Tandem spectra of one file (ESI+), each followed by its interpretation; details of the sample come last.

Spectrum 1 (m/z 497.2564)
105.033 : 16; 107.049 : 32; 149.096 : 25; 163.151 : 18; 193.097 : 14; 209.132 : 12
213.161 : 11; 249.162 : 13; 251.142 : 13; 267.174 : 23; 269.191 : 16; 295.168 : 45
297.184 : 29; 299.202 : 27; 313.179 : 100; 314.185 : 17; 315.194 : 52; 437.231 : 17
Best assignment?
By mass alone: 149.096 C10H13O+, 107.049 C7H7O+. RT = 8.3 min

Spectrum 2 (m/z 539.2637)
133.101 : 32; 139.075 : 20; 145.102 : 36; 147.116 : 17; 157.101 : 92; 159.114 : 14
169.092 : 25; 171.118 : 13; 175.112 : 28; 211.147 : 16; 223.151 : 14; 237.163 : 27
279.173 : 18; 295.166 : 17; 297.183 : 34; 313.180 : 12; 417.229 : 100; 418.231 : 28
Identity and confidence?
By mass alone: 157.101 C12H13+, 147.116 C11H15+, 145.102 C11H13+. RT = 8.3 min

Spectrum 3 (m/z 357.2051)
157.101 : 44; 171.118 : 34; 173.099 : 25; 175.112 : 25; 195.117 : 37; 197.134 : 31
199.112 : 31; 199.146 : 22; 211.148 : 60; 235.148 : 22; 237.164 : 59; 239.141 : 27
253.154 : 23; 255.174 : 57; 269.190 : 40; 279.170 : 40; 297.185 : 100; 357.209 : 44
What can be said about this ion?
Mass differences fit C2H4O2 to 297.185, C6H10O4 to 211.148. By mass alone: 157.101 C12H13+. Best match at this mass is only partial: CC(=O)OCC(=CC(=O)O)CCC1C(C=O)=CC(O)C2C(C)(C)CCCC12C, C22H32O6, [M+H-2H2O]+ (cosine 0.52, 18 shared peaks). RT = 8.3 min

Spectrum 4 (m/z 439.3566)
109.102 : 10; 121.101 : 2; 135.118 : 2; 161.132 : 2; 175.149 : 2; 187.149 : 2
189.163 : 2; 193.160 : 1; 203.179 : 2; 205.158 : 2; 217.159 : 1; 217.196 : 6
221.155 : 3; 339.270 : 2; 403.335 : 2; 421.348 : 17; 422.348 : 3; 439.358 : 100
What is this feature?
Composition C30H47O2+; not identified further. This scan alone may not settle the call. RT = 8.3 min

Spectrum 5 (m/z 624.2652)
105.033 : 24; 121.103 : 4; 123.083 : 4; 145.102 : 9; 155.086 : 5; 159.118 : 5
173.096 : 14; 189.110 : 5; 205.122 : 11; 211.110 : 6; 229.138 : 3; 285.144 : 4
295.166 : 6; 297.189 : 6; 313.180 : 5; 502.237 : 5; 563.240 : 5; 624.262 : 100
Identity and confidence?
By mass alone: 155.086 C12H11+. RT = 8.4 min

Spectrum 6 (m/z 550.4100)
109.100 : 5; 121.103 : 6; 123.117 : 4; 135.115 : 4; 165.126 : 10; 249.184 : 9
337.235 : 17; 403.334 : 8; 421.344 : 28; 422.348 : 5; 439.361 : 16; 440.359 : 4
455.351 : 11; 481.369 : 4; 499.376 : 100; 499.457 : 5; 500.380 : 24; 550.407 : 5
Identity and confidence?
Likely formula C32H52O6 ([M+NH4]+, ion C32H56NO6+). RT = 8.4 min

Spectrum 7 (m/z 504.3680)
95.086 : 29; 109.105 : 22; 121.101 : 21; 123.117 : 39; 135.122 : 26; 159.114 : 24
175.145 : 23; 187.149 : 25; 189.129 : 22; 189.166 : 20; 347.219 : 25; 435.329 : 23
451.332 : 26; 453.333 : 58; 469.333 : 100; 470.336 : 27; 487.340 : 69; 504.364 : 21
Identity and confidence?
Composition C30H50NO5+; not identified further. This scan alone may not settle the call. RT = 8.4 min

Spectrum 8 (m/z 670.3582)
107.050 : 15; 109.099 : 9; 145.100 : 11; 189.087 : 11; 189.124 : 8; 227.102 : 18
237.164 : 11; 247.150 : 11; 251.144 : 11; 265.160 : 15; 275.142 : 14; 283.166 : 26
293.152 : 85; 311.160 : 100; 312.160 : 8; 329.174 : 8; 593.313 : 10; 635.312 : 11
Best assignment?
Composition C37H52NO10+; not identified further. This scan alone may not settle the call. RT = 8.5 min

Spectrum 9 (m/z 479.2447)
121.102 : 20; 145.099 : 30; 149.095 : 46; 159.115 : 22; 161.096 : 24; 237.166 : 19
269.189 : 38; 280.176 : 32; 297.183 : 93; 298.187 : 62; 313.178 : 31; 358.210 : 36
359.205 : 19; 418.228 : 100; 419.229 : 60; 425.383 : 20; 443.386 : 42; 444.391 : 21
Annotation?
By mass alone: 159.115 C12H15+. RT = 8.5 min

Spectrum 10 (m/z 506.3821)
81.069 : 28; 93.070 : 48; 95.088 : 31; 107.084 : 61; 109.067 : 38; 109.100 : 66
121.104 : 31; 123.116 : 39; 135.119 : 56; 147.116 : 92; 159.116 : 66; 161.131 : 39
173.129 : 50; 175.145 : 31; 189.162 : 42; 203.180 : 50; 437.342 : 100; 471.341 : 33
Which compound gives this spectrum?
Likely formula C30H48O5 ([M+NH4]+, ion C30H52NO5+). This scan alone may not settle the call. Estimated probability 0.91. RT = 8.5 min.
Annotated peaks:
  81.069 = C6H9+
  93.070 = C7H9+
  107.084 = C8H11+
  109.100 = C8H13+
  123.116 = C9H15+
  147.116 = C11H15+
  159.116 = C12H15+
  161.131 = C12H17+
  189.162 = C14H21+
  203.180 = C15H23+

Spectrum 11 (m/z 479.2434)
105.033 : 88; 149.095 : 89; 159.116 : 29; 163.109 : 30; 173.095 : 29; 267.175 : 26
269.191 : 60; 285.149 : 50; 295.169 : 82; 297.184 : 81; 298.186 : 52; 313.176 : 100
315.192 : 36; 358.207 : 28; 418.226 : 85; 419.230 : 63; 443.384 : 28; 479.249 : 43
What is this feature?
Best ion formula, uncertain: C29H35O6+. This scan alone may not settle the call. RT = 8.5 min

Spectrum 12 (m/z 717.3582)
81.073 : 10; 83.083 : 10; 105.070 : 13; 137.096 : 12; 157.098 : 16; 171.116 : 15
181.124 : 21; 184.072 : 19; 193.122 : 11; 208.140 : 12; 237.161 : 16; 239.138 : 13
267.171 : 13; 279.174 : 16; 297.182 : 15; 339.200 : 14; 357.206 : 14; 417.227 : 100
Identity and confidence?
By mass alone: 171.116 C13H15+, 137.096 C9H13O+, 105.070 C8H9+. RT = 8.5 min

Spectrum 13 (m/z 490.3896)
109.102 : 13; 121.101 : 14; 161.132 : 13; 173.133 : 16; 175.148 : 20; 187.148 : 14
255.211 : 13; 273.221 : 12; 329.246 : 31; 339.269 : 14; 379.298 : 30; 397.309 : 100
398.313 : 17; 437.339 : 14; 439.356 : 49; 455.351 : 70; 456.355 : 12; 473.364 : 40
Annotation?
Best ion formula, uncertain: C30H52NO4+. Estimated probability 0.75. RT = 8.6 min.
Annotated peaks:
  161.132 = C12H17+
  175.148 = C13H19+
  187.148 = C14H19+
  255.211 = C19H27+
  273.221 = C19H29O+
  329.246 = C22H33O2+
  379.298 = C27H39O+
  397.309 = C27H41O2+ (C3H11NO2 lost)
  437.339 = C30H45O2+ (2 H2O + NH3 lost)
  455.351 = C30H47O3+ (H2O + NH3 lost)
  473.364 = C30H49O4+ (NH3 lost)

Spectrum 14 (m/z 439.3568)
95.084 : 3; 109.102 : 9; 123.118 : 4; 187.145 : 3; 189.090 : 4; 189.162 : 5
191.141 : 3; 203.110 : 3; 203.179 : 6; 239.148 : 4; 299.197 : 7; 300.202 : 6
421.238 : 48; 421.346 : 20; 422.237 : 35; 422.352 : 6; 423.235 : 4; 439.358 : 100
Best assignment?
Composition C30H47O2+; not identified further. RT = 8.6 min

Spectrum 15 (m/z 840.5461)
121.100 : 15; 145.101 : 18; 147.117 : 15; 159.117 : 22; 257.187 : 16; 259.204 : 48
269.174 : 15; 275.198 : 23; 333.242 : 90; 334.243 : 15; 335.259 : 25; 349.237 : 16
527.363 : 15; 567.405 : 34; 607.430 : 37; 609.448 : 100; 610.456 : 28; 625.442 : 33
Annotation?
By mass alone: 159.117 C12H15+, 147.117 C11H15+, 145.101 C11H13+. RT = 8.7 min

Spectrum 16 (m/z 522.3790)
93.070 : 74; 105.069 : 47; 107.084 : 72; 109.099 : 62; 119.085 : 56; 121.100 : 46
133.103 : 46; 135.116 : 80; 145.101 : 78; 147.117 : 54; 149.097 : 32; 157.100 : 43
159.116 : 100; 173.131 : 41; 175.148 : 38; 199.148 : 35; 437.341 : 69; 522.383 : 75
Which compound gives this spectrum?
By mass alone: 159.116 C12H15+, 157.100 C12H13+, 145.101 C11H13+, 135.116 C10H15+, 119.085 C9H11+, 105.069 C8H9+, 93.070 C7H9+. RT = 8.7 min

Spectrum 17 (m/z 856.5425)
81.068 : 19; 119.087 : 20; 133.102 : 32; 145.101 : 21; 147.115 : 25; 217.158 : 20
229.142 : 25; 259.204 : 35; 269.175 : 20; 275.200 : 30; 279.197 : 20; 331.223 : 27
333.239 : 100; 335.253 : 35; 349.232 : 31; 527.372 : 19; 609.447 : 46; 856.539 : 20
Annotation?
By mass alone: 145.101 C11H13+. RT = 8.8 min

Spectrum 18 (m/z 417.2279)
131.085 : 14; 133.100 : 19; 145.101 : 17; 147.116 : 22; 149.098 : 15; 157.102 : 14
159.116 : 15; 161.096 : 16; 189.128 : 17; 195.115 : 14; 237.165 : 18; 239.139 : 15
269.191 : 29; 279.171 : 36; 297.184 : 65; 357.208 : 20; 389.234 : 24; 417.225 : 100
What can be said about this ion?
Composition C24H33O6+; not identified further. RT = 8.8 min

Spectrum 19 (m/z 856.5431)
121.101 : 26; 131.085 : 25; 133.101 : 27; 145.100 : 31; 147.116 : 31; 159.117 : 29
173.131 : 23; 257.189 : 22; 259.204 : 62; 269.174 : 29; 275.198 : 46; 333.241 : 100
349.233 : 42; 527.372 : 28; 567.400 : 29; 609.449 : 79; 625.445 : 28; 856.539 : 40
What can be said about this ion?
By mass alone: 173.131 C13H17+, 159.117 C12H15+, 147.116 C11H15+, 145.100 C11H13+, 131.085 C10H11+. RT = 8.9 min

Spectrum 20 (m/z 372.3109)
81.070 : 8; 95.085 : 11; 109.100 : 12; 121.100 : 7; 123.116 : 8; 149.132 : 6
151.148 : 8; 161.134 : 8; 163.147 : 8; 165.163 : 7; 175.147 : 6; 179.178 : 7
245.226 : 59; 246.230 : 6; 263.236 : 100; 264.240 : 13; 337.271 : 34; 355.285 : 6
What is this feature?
Likely formula C21H38O4 ([M+NH4]+, ion C21H42NO4+). Estimated probability 0.96. RT = 8.9 min.
Annotated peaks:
  81.070 = C6H9+
  95.085 = C7H11+
  109.100 = C8H13+
  123.116 = C9H15+
  149.132 = C11H17+
  151.148 = C11H19+
  163.147 = C12H19+
  165.163 = C12H21+
  175.147 = C13H19+
  179.178 = C13H23+
  245.226 = C18H29+
  263.236 = C18H31O+
  337.271 = C21H37O3+ (H2O + NH3 lost)
  355.285 = C21H39O4+ (NH3 lost)

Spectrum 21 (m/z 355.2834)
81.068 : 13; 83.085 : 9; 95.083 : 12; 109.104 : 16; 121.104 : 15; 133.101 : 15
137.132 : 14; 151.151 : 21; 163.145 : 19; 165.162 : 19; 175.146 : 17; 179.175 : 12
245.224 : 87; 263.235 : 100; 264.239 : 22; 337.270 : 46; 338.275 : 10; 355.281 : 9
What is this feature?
Composition C21H39O4+; not identified further. Another ion of the same compound would help confirm this. Much of the strong signal is not assigned to this ion. RT = 8.9 min

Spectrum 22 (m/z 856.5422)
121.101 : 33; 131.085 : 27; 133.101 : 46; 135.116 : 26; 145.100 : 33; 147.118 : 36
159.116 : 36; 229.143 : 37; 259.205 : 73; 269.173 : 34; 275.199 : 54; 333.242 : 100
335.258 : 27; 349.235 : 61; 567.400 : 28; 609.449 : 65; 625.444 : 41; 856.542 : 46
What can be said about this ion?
By mass alone: 159.116 C12H15+, 145.100 C11H13+, 135.116 C10H15+, 131.085 C10H11+. RT = 8.9 min

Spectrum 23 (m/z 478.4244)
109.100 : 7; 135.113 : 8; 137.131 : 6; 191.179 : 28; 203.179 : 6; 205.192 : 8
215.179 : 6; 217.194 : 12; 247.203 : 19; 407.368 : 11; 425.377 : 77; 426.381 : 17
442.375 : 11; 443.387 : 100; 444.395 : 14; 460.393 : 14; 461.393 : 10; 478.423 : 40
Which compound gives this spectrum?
Tentatively Cabraleadiol, CC(C)(O)C1CCC(C)(C2CCC3(C)C2CCC2C4(C)CCC(O)C(C)(C)C4CCC23C)O1 or a related isomer (C30H52O3, [M+NH4]+). Estimated probability 0.50. RT = 8.9 min.
Possible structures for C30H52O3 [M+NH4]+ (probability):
  0.18 Cabraleadiol, CC(C)(O)C1CCC(C)(C2CCC3(C)C2CCC2C4(C)CCC(O)C(C)(C)C4CCC23C)O1
  0.04 C=C(CCC(O)C(C)(C)O)C1CCC2(C)C1CCC1C3(C)CCC(O)C(C)(C)C3CCC12C
  0.03 Protopanaxadiol, CC(C)=CCCC(C)(O)C1CCC2(C)C1C(O)CC1C3(C)CCC(O)C(C)(C)C3CCC12C
  0.75 other
Annotated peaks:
  109.100 = C8H13+
  191.179 = C14H23+
  203.179 = C15H23+
  215.179 = C16H23+
  217.194 = C16H25+
  407.368 = C30H47+ (H9NO3 lost)
  425.377 = C30H49O+ (2 H2O + NH3 lost)
  443.387 = C30H51O2+ (H2O + NH3 lost)
  444.395 = C30H52O2+•
  478.423 = C30H56NO3+ precursor

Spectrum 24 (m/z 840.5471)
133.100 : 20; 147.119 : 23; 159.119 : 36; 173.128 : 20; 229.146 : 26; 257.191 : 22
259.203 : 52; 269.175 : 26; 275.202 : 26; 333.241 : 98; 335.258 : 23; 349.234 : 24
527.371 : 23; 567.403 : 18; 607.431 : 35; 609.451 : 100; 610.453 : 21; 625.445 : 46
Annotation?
No confident match or formula. RT = 9.0 min

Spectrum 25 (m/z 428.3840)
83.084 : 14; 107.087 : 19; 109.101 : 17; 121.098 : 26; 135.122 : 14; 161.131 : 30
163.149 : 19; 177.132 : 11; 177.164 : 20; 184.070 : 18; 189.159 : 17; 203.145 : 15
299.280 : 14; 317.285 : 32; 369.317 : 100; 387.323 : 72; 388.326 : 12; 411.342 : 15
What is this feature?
By mass alone: 161.131 C12H17+, 109.101 C8H13+, 83.084 C6H11+. RT = 9.0 min

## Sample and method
Source given for the study: eudicotyledons
MS platform: Maxis II q-TOF
Preparation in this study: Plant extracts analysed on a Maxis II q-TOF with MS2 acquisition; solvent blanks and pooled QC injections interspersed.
Study: Various plant parts
Tags: Euphorbia, LC-MS
Accession: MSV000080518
